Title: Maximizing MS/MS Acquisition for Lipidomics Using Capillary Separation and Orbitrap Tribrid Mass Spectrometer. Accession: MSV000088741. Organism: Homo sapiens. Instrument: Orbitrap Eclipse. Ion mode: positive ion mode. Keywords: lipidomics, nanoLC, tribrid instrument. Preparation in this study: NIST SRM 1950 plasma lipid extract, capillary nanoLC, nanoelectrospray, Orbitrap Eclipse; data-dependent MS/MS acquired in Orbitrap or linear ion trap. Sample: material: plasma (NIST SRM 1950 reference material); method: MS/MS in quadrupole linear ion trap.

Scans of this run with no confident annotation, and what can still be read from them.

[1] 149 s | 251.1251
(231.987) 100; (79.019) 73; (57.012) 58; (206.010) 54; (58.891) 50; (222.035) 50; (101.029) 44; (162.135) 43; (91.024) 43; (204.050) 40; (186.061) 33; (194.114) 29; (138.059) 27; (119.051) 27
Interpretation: Unassigned.

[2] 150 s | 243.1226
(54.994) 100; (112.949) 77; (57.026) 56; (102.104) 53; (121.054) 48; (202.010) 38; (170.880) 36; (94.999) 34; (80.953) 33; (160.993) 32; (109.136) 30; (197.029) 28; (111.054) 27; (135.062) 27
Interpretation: Best ion formula, uncertain: C12H19O5+. This ion alone may not settle the call. Some main peaks are unassigned, so the spectrum may be mixed.

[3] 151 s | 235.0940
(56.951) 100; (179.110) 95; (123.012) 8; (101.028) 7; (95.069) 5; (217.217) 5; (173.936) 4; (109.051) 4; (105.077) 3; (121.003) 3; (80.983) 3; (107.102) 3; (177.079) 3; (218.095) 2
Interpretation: Best ion formula, uncertain: C11H16NaO4+. This ion alone may not settle the call.

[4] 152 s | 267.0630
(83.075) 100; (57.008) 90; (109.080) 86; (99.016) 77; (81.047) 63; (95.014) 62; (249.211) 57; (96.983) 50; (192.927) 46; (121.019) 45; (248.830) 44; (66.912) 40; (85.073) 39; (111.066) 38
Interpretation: Unassigned.

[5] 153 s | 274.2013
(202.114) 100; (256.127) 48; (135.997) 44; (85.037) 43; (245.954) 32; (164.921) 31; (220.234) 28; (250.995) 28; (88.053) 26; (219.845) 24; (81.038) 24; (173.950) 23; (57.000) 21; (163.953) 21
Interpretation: Best ion formula, uncertain: C14H28NO4+.

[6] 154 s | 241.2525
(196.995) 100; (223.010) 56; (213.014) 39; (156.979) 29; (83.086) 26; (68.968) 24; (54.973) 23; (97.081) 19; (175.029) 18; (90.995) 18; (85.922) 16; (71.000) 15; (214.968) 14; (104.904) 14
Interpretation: Best ion formula, uncertain: C16H33O+. Some main peaks are unassigned, so the spectrum may be mixed.

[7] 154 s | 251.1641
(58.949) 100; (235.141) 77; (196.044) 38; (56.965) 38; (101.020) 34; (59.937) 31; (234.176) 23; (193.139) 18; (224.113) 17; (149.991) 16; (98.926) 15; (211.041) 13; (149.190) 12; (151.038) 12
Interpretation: Best ion formula, uncertain: C15H23O3+. Some main peaks are unassigned, so the spectrum may be mixed.

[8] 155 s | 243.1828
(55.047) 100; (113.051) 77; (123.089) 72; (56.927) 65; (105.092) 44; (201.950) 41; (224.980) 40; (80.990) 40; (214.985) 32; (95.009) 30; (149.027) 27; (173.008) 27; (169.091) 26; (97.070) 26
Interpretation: Unassigned.
